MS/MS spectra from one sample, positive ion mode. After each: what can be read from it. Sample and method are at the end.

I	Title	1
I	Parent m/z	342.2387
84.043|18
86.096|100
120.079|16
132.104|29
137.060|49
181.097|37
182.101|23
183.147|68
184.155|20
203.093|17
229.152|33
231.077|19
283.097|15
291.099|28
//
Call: Tentative composition C17H32N3O4+. Some main peaks are unassigned, so the spectrum may be mixed. Eluted at 2.6 min.

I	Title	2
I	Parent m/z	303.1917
86.096|91 C5H12N+
98.097|25 C6H12N+
102.055|20 C4H8NO2+
103.055|19
120.080|22 C8H10N+
121.066|19
130.049|100 C5H8NO3+
137.059|24 C8H9O2+
148.060|66 C5H10NO4+
155.003|21
170.059|20
190.054|32
190.108|40
296.036|19
//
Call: Likely formula C14H26N2O5 ([M+H]+, ion C14H27N2O5+). Likely class: Carboxylic acids and derivatives. Confidence 0.79. Eluted at 2.6 min.
Possible structures for C14H26N2O5 [M+H]+ (probability): NC(=O)CCC(NC(=O)CCCCCCCCO)C(=O)O (in silico) 11%; not listed 89%

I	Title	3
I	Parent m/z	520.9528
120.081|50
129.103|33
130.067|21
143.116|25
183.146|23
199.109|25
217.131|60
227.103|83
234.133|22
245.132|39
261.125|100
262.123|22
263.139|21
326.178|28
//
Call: Small ions: 129.103 C6H13N2O+, 120.081 C8H10N+. Often a marker: 120.081 (phenylalanine immonium); isomers are possible. Formula: undetermined. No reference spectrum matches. Eluted at 2.6 min.

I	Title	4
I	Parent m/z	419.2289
84.043|20
86.097|21 C5H12N+
102.054|19 C4H8NO2+
127.086|60 C6H11N2O+
128.085|16
155.082|81
157.108|16 C6H13N4O+
209.090|16
241.130|28 C10H17N4O3+
263.139|100 C14H19N2O3+
264.143|20
320.162|26
321.162|16
357.150|16
//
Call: Tentative composition C21H31N4O5+. Confidence 0.53. Eluted at 2.6 min.

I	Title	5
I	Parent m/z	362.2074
85.084|7
86.096|22 C5H12N+
87.055|8 C3H7N2O+
100.076|7 C5H10NO+
120.081|22 C8H10N+
152.057|9
157.070|10
169.134|100 C9H17N2O+
170.140|7
197.132|12 C15H17+
201.126|8
213.125|15 C13H15N3+•
265.155|10 C14H21N2O3+ (loss of C5H7NO)
315.049|7
//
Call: Likely formula C19H27N3O4 ([M+H]+, ion C19H28N3O4+). Confidence 0.80. Eluted at 2.5 min.

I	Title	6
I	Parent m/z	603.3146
86.094|20
120.079|34
127.086|16 C6H11N2O+
129.105|20
155.081|36 C7H11N2O2+
199.112|18 C14H15O+
214.153|18
263.140|100 C14H19N2O3+
264.142|20
273.120|16
277.083|17 C14H9N6O+
320.165|19 C21H22NO2+
433.207|46 C21H29N4O6+
434.209|18
//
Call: Likely formula C29H42N6O8 ([M+H]+, ion C29H43N6O8+). Likely class: Carboxylic acids and derivatives. This scan alone may not settle the call. Confidence 0.91. Eluted at 2.7 min.

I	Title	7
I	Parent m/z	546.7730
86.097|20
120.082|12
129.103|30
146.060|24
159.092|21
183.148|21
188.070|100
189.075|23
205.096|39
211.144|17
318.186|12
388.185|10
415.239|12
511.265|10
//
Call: Small ions: 129.103 C6H13N2O+, 86.097 C5H12N+. Often a marker: 86.097 (leucine or isoleucine immonium); isomers are possible. Formula: undetermined. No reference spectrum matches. Eluted at 2.7 min.

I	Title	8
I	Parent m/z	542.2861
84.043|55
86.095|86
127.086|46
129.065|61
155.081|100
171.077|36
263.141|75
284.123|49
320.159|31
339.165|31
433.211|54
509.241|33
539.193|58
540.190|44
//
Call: Small ions: 129.065 C5H9N2O2+, 84.043 C4H6NO+. Often a marker: 84.043 (glutamate or glutamine fragment); isomers are possible. Formula: undetermined. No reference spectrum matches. Eluted at 2.6 min.

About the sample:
Organism or sample type: Lactobacillus gasseri
MS platform: maXis
Time: 72 h anaerobic incubation
Material: bacterial culture
Strain: Lactobacillus gasseri EX336960VC01
Extract: methanol
Medium: fecal culture medium with bile salts
Method: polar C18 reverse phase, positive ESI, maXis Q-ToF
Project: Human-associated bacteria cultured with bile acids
